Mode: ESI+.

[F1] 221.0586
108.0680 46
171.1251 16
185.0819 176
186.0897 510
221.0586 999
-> Ion C10H10ClN4+, likely [M+H]+ of C10H9ClN4; structure open. (p = 0.77). Eluted at 0.8 min.
Peak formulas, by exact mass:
- 185.0819 C10H9N4+ (HCl lost)
- 186.0897 C10H10N4+•
- 221.0586 C10H10ClN4+ (precursor)
Possible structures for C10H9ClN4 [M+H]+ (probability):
- 0.22 4-N-(6-chloropyridazin-3-yl)benzene-1,4-diamine, Nc1ccc(Nc2ccc(Cl)nn2)cc1
- 0.03 Nc1ccc(Nc2nccc(Cl)n2)cc1 (in silico)
- 0.75 other

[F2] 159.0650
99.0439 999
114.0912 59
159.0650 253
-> Ion formula probably C7H11O4+. (p = 0.53). Eluted at 0.8 min.
Peak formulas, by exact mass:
- 99.0439 C5H7O2+ (C2H4O2 lost)
- 159.0650 C7H11O4+ (precursor)

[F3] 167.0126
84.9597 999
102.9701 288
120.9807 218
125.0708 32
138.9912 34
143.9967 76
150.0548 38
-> Likely inorganic or metal-containing ion. (p = 0.80). Eluted at 0.8 min.

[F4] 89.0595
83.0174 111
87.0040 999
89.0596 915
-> Ion formula C4H9O2+; adduct and structure open. A better scan would help confirm this. Eluted at 0.9 min.

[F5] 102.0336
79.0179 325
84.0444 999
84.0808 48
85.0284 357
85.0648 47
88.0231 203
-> Unknown. Eluted at 0.9 min.

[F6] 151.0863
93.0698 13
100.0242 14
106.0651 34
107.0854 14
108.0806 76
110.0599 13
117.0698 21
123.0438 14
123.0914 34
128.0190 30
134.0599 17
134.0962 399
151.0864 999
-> Ion C8H11N2O+, likely [M+H]+ of C8H10N2O; structure open. Eluted at 0.9 min.

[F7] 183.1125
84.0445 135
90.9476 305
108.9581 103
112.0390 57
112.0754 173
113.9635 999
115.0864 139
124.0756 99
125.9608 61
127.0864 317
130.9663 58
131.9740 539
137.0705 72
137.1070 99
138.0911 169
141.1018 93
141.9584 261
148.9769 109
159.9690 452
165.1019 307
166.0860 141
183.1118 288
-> Ion formula C9H15N2O2+; adduct and structure open. A better scan would help confirm this. Much of the strong signal is not assigned to this ion. Eluted at 0.9 min.

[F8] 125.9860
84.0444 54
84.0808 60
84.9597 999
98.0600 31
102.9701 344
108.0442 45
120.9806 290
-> Probably not a sample metabolite as such: calcium adduct ion, CaC3H4NO2+. (p = 0.65). Eluted at 0.9 min.

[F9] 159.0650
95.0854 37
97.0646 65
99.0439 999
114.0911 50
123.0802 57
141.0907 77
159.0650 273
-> Ion formula probably C7H11O4+. (p = 0.51). Eluted at 0.9 min.
Peak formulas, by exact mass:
- 97.0646 C6H9O+ (CH2O3 lost)
- 99.0439 C5H7O2+ (C2H4O2 lost)
- 159.0650 C7H11O4+ (precursor)

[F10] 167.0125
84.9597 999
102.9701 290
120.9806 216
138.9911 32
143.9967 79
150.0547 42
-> Likely inorganic or metal-containing ion. (p = 0.80). Eluted at 0.9 min.

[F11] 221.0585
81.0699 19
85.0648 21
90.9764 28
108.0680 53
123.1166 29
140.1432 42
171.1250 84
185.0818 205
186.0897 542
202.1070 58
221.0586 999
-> Ion C10H10ClN4+, likely [M+H]+ of C10H9ClN4; structure open. (p = 0.77). Eluted at 0.9 min.
Peak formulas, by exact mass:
- 185.0818 C10H9N4+ (HCl lost)
- 186.0897 C10H10N4+•
- 221.0586 C10H10ClN4+ (precursor)
Possible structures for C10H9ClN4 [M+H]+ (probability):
- 0.22 4-N-(6-chloropyridazin-3-yl)benzene-1,4-diamine, Nc1ccc(Nc2ccc(Cl)nn2)cc1
- 0.03 Nc1ccc(Nc2nccc(Cl)n2)cc1 (in silico)
- 0.75 other

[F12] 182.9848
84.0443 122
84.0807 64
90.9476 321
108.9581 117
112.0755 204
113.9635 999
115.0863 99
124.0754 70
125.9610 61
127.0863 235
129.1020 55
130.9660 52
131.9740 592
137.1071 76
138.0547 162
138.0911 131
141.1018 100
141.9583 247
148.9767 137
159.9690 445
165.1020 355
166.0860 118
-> Probably not a sample metabolite as such: iron adduct ion, FeC5H7N2O2+. (p = 0.91). Eluted at 1.0 min.

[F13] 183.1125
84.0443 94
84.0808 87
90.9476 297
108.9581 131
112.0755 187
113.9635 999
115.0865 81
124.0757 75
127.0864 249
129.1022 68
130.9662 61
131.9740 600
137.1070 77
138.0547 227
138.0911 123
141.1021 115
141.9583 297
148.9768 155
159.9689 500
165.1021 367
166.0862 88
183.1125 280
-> Ion formula C9H15N2O2+; adduct and structure open. A better scan would help confirm this. Much of the strong signal is not assigned to this ion. Eluted at 1.0 min.

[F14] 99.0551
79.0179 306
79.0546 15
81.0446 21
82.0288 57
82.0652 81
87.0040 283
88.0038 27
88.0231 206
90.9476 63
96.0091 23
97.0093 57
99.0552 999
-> Ion formula C4H7N2O+; adduct and structure open. A better scan would help confirm this. Eluted at 1.0 min.

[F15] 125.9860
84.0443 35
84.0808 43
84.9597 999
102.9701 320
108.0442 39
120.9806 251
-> Probably not a sample metabolite as such: calcium adduct ion, CaC3H4NO2+. (p = 0.65). Eluted at 1.0 min.

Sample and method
Organism: Homo sapiens
Acquired on: Q Exactive
This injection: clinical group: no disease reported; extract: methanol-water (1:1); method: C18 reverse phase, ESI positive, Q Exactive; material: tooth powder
Data set: phase2 1000 teeth
